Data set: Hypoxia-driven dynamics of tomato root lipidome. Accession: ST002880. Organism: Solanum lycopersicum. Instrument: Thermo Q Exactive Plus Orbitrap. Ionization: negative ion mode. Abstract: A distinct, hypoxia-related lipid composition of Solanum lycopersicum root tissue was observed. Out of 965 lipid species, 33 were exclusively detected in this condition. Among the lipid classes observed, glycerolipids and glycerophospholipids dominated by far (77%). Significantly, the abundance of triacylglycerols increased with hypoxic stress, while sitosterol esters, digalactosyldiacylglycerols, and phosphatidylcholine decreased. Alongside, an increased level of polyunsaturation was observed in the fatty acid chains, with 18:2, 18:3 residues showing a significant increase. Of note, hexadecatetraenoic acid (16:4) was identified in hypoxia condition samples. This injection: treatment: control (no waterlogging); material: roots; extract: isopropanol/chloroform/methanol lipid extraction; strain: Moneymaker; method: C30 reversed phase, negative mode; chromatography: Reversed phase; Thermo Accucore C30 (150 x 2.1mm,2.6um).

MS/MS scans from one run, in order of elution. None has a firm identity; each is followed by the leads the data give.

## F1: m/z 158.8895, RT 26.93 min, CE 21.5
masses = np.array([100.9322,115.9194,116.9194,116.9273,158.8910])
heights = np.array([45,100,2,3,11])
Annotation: Reads as inorganic or metal-containing ion. Confidence 0.80. The spectrum may be mixed.

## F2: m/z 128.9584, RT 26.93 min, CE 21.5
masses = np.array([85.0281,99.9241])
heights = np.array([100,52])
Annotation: Reads as inorganic or metal-containing ion. This scan alone may not settle the call. Confidence 0.78. The spectrum may be mixed.

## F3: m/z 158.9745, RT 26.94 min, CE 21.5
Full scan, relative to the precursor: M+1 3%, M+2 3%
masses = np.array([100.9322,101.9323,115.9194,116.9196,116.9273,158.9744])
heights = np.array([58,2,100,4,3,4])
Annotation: Reads as inorganic or metal-containing ion. Confidence 0.80.

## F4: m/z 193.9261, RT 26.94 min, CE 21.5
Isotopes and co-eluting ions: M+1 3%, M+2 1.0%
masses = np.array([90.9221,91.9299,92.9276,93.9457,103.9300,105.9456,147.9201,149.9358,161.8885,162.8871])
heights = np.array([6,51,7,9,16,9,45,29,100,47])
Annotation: Reads as inorganic or metal-containing ion. Confidence 0.80.

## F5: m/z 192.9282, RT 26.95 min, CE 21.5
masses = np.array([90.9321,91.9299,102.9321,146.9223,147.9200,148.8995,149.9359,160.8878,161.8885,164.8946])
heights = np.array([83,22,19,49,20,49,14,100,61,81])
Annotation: Reads as inorganic or metal-containing ion. Confidence 0.80. The spectrum may be mixed.

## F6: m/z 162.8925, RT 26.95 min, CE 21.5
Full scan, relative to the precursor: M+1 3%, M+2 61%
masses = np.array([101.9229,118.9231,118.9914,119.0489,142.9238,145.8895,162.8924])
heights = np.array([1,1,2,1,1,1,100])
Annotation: Reads as inorganic or metal-containing ion. This scan alone may not settle the call. Confidence 0.78.

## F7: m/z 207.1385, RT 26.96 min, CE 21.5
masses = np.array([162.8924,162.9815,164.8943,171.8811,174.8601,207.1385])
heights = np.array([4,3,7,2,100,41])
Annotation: The ion is C13H19O2-. Possibly formed in the source. Some main peaks are unassigned, so the spectrum may be mixed. The spectrum may be mixed.

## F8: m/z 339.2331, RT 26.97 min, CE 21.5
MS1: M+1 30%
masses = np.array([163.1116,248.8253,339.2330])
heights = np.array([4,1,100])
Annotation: [M-H]- of C23H32O2, probably 2,2`-Methylenebis(6-tert-butyl-p-cresol), Cc1cc(Cc2cc(C)cc(C(C)(C)C)c2O)c(O)c(C(C)(C)C)c1.

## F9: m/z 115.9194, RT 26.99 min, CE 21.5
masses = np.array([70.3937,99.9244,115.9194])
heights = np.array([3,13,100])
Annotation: Reads as inorganic or metal-containing ion. This scan alone may not settle the call. Confidence 0.78.

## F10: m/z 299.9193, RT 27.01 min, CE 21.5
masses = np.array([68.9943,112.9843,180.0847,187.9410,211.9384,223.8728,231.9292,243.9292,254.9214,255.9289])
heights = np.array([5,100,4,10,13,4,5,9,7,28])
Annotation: Reads as inorganic or metal-containing ion. Confidence 0.80.

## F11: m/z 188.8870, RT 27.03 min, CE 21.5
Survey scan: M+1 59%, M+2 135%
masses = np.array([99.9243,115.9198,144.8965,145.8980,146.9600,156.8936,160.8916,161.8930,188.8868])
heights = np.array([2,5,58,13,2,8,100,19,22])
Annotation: Reads as inorganic or metal-containing ion. Confidence 0.80.

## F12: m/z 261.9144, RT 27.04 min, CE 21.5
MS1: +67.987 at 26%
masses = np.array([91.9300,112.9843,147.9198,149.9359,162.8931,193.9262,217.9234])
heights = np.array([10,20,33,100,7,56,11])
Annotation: Reads as inorganic or metal-containing ion. Confidence 0.80.

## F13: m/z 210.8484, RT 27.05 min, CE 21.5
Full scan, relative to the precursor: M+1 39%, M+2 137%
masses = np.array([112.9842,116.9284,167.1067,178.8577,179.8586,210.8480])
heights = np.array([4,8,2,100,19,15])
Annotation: Reads as inorganic or metal-containing ion. Confidence 0.80.

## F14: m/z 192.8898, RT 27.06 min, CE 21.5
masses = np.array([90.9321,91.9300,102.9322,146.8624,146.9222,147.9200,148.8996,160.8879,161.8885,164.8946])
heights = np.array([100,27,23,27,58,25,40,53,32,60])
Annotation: Reads as inorganic or metal-containing ion. Confidence 0.80. The spectrum may be mixed.

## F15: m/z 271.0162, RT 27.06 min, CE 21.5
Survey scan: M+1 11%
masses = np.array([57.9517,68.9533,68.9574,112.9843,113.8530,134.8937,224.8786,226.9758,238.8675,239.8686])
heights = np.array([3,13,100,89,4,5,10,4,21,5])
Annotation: Reads as inorganic or metal-containing ion. Confidence 0.80.

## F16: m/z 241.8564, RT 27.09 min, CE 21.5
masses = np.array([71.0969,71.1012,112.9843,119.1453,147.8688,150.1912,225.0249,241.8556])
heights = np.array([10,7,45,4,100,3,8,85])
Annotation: Reads as inorganic or metal-containing ion. This scan alone may not settle the call. Confidence 0.78.

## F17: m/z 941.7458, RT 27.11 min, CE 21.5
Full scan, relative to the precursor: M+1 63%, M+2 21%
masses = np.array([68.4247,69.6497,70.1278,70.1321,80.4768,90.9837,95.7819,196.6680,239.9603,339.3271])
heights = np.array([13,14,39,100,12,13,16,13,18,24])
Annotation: Ion formula probably C58H101O9-. Some main peaks are unassigned, so the spectrum may be mixed.

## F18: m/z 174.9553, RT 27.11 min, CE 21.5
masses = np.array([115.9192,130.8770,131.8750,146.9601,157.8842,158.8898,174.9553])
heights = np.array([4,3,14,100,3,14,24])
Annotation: Reads as inorganic or metal-containing ion. Confidence 0.80. The spectrum may be mixed.

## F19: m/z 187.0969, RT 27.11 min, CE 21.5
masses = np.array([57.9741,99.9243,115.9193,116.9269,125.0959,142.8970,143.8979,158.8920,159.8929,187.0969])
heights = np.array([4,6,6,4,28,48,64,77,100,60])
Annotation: Reads as inorganic or metal-containing ion. This scan alone may not settle the call. Confidence 0.78. The spectrum may be mixed.

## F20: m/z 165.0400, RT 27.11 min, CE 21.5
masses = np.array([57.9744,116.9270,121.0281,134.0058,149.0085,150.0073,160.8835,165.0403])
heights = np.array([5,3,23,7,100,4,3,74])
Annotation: Ion formula probably C5H9O6-. This scan alone may not settle the call. Confidence 0.66. The spectrum may be mixed.
Assigned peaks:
  m/z 165.0403 precursor
  m/z 149.0085 C4H5O6- (loss of CH4)

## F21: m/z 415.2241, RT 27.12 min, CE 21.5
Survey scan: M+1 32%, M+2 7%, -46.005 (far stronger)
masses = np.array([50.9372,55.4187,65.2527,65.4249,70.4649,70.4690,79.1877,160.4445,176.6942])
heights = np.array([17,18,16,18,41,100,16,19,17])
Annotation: Ion formula probably C23H31N2O5-. Another ion of the same compound would help confirm this. Some main peaks are unassigned, so the spectrum may be mixed.

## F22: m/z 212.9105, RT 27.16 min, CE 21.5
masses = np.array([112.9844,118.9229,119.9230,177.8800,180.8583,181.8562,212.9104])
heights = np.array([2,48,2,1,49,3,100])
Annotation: Reads as inorganic or metal-containing ion. Confidence 0.80.

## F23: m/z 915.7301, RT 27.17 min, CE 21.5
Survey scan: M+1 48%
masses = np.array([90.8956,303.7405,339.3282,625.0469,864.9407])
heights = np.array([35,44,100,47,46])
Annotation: Ion formula probably C56H99O9-. Some main peaks are unassigned, so the spectrum may be mixed.

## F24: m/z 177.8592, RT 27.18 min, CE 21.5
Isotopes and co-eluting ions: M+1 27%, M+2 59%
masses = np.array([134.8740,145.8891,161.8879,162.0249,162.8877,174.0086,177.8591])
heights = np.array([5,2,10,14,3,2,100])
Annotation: Reads as inorganic or metal-containing ion. Confidence 0.80.

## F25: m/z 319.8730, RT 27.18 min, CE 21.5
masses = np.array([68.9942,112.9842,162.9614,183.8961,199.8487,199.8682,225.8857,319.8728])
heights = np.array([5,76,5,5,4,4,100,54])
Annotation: Reads as inorganic or metal-containing ion. Confidence 0.80.

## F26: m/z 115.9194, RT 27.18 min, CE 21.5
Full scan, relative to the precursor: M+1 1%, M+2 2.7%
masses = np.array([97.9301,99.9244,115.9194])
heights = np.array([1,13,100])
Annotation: Reads as inorganic or metal-containing ion. This scan alone may not settle the call. Confidence 0.78.

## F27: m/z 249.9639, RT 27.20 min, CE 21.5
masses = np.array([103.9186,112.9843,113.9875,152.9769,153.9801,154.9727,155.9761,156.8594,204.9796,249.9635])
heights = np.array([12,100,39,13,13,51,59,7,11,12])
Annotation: Reads as inorganic or metal-containing ion. Confidence 0.80. The spectrum may be mixed.

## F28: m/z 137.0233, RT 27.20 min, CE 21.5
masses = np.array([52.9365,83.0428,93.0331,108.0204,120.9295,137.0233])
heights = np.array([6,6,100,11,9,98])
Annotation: Reads as inorganic or metal-containing ion. This scan alone may not settle the call. Confidence 0.78. The spectrum may be mixed.

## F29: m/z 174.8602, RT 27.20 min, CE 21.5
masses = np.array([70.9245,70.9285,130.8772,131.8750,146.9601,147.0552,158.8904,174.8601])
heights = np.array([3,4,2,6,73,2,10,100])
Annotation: Reads as inorganic or metal-containing ion. Confidence 0.80. The spectrum may be mixed.

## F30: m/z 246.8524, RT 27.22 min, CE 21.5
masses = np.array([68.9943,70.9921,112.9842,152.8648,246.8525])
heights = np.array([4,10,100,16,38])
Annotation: Reads as inorganic or metal-containing ion. Confidence 0.80.

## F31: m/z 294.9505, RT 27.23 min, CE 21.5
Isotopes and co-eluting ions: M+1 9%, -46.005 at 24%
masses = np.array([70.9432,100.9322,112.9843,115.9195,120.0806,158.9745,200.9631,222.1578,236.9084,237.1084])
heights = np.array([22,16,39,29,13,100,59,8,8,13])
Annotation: Reads as inorganic or metal-containing ion. Confidence 0.80.

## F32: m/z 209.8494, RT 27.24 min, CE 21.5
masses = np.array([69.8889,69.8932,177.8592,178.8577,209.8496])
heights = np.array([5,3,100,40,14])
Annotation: Reads as inorganic or metal-containing ion. Confidence 0.80.

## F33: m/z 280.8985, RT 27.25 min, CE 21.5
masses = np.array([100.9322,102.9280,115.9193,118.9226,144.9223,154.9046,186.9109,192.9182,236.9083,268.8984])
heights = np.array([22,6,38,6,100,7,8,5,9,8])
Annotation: Reads as inorganic or metal-containing ion. Confidence 0.80.

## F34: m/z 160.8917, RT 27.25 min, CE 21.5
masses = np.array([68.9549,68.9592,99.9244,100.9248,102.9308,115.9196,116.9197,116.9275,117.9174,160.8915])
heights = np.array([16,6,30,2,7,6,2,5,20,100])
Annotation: Reads as inorganic or metal-containing ion. Confidence 0.80. The spectrum may be mixed.
